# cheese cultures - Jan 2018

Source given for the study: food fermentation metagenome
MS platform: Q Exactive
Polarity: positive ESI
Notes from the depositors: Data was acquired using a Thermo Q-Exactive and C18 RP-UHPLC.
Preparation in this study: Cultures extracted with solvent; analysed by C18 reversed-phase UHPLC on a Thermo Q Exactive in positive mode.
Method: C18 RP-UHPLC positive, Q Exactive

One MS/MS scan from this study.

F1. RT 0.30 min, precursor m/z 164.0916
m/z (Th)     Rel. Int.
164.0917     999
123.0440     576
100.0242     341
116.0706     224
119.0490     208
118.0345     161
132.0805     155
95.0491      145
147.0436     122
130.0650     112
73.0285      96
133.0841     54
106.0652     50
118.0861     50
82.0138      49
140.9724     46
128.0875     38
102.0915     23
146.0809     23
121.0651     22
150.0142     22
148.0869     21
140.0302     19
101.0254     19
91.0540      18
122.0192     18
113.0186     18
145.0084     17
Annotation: Ion formula probably C6H14NO4+.
